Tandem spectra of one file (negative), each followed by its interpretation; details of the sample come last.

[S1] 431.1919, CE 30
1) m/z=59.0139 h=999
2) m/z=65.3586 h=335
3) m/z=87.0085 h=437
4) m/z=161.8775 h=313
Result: Ion formula C20H31O10-; adduct and structure open. Confidence 0.90. The spectrum may be mixed. tR 517 s.
Fragment ions: 59.0139 C2H3O2-; 87.0085 C3H3O3-

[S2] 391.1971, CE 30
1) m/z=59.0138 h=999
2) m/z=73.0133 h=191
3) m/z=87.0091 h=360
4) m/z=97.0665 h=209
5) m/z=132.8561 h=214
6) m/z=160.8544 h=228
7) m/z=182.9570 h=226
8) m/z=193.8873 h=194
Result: Ion formula probably C18H31O9-. This scan alone may not settle the call. Confidence 0.84. The spectrum may be mixed. tR 517 s.
Fragment ions: 59.0138 C2H3O2-; 87.0091 C3H3O3-; 97.0665 C6H9O-

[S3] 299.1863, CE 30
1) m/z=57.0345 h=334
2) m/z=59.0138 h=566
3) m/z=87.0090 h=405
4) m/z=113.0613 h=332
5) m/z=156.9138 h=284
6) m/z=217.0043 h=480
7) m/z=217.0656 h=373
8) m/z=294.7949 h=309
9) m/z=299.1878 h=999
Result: Ion formula probably C16H27O5-. This scan alone may not settle the call. Confidence 0.88. The spectrum may be mixed. tR 517 s.
Fragment ions: 57.0345 C3H5O-; 59.0138 C2H3O2-; 87.0090 C3H3O3-; 113.0613 C6H9O2-; 299.1878 C16H27O5- (precursor)

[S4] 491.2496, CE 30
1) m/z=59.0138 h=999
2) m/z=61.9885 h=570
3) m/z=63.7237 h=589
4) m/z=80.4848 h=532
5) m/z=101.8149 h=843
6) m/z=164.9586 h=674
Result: Ion formula probably C23H39O11-. This scan alone may not settle the call. Much of the strong signal is not assigned to this ion. The spectrum may be mixed. tR 517 s.

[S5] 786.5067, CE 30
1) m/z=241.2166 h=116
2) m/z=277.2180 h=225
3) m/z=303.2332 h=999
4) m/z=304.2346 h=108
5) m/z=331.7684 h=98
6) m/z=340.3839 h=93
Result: C45H73NO8P-; most likely C45H74NO8P as [M-H]-. No structure assigned. Confidence 0.96. tR 517 s.
Fragment ions: 241.2166 C15H29O2-; 277.2180 C18H29O2-; 303.2332 C20H31O2-

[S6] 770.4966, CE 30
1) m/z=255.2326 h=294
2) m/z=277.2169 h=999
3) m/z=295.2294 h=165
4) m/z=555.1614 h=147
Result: Likely the lipid PE 36:4;O2 (C41H74NO10P, [M-H]-). Confidence 0.72. tR 517 s.
Fragment ions: 255.2326 C16H31O2-; 277.2169 C18H29O2-

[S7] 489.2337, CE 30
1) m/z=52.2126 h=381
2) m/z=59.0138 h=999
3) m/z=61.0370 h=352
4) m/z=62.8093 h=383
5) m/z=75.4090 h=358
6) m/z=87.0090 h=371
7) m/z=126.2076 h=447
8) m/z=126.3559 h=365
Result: Ion formula probably C23H37O11-. Another ion of the same compound would help confirm this. Much of the strong signal is not assigned to this ion. The spectrum may be mixed. tR 517 s.

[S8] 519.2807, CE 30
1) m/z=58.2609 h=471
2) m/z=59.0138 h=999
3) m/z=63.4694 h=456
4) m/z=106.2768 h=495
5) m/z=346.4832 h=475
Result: Ion formula probably C25H43O11-. This scan alone may not settle the call. Much of the strong signal is not assigned to this ion. tR 517 s.

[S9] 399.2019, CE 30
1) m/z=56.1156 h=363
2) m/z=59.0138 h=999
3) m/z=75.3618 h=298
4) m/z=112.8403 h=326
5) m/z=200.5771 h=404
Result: Ion formula C20H31O8-; adduct and structure open. This scan alone may not settle the call. Much of the strong signal is not assigned to this ion. The spectrum may be mixed. tR 517 s.

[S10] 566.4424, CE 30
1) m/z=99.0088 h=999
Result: Ion formula probably C33H60NO6-. This scan alone may not settle the call. Confidence 0.71. tR 518 s.
Fragment ions: 99.0088 C4H3O3-

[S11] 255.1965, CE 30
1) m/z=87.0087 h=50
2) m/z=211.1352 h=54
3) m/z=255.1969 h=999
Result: Ion formula probably C15H27O3-. This scan alone may not settle the call. The spectrum may be mixed. tR 518 s.

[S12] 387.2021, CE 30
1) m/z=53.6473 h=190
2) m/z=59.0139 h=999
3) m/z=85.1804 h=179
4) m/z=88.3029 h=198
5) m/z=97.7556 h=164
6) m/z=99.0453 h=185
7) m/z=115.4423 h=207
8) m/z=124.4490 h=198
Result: Ion formula C19H31O8-; adduct and structure open. Confidence 0.97. The spectrum may be mixed. tR 518 s.
Fragment ions: 59.0139 C2H3O2-; 99.0453 C5H7O2-

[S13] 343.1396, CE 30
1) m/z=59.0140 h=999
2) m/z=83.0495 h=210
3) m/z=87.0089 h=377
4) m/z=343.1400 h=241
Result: Ion formula probably C16H23O8-. This scan alone may not settle the call. Confidence 0.89. The spectrum may be mixed. tR 518 s.
Fragment ions: 59.0140 C2H3O2-; 83.0495 C5H7O-; 87.0089 C3H3O3-; 343.1400 C16H23O8- (precursor)

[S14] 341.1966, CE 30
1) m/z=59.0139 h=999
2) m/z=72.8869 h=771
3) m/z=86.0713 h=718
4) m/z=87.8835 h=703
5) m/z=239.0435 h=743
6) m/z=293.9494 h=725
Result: Ion formula probably C18H29O6-. The spectrum may be mixed. tR 518 s.

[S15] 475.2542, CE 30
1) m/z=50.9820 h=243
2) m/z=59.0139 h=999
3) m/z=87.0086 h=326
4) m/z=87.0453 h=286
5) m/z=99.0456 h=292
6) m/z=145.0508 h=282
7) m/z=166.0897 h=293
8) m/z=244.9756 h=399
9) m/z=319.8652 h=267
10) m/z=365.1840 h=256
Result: Ion formula C23H39O10-; adduct and structure open. This scan alone may not settle the call. Confidence 0.92. The spectrum may be mixed. tR 519 s.
Fragment ions: 59.0139 C2H3O2-; 87.0086 C3H3O3-; 87.0453 C4H7O2-; 99.0456 C5H7O2-; 145.0508 C6H9O4-

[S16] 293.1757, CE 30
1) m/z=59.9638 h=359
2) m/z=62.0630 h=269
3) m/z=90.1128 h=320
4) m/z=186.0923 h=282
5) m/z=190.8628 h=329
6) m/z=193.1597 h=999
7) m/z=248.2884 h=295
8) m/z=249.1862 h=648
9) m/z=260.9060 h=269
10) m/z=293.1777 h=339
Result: Ion formula probably C17H25O4-. Much of the strong signal is not assigned to this ion. tR 519 s.

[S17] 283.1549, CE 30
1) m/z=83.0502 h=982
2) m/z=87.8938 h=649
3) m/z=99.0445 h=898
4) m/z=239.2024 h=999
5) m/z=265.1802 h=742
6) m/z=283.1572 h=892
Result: Ion formula probably C15H23O5-. The spectrum may be mixed. tR 519 s.

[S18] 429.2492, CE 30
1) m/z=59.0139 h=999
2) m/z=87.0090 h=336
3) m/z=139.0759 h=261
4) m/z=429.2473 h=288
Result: Ion formula probably C22H37O8-. Confidence 0.62. The spectrum may be mixed. tR 519 s.
Fragment ions: 59.0139 C2H3O2-; 87.0090 C3H3O3-; 139.0759 C8H11O2-; 429.2473 C22H37O8- (precursor)

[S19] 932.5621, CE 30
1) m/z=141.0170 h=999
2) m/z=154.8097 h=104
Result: Ion formula probably C49H84NNaO12P-. Another ion of the same compound would help confirm this. Confidence 0.63. tR 519 s.
Fragment ions: 141.0170 C4H6NaO4-

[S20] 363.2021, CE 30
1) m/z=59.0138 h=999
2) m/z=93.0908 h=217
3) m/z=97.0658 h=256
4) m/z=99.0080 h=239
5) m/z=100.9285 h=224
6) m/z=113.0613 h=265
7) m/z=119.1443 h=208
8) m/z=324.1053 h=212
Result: Ion formula probably C17H31O8-. Confidence 0.59. tR 519 s.
Fragment ions: 59.0138 C2H3O2-; 97.0658 C6H9O-; 99.0080 C4H3O3-; 113.0613 C6H9O2-

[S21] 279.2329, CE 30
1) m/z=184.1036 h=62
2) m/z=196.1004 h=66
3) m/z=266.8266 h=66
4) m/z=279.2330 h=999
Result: Ion formula C18H31O2-; adduct and structure open. Possibly formed in the source. tR 520 s.

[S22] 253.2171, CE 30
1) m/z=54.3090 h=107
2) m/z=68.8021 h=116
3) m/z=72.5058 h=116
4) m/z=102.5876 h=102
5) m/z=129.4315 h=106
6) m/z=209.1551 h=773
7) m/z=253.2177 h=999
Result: Ion formula C16H29O2-; adduct and structure open. This scan alone may not settle the call. Confidence 0.98. The spectrum may be mixed. tR 520 s.
Fragment ions: 209.1551 C13H21O2- loss of C3H8; 253.2177 C16H29O2- (precursor)

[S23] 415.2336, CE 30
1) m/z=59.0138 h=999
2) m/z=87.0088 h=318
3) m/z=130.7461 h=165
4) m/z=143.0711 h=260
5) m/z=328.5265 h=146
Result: Ion formula C21H35O8-; adduct and structure open. Confidence 0.98. The spectrum may be mixed. tR 520 s.
Fragment ions: 59.0138 C2H3O2-; 87.0088 C3H3O3-; 143.0711 C7H11O3-

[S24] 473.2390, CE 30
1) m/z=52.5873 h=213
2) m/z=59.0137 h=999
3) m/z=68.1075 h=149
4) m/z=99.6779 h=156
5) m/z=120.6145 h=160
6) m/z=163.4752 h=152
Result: Ion formula probably C23H37O10-. Another ion of the same compound would help confirm this. Confidence 0.82. The spectrum may be mixed. tR 520 s.
Fragment ions: 59.0137 C2H3O2-

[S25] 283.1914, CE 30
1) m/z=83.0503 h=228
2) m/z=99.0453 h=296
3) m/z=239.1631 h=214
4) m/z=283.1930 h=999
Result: Ion formula probably C16H27O4-. Confidence 0.89. The spectrum may be mixed. tR 520 s.
Fragment ions: 83.0503 C5H7O-; 99.0453 C5H7O2-; 283.1930 C16H27O4- (precursor)

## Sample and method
MS platform: Thermo Orbitrap ID-X Tribrid
Preparation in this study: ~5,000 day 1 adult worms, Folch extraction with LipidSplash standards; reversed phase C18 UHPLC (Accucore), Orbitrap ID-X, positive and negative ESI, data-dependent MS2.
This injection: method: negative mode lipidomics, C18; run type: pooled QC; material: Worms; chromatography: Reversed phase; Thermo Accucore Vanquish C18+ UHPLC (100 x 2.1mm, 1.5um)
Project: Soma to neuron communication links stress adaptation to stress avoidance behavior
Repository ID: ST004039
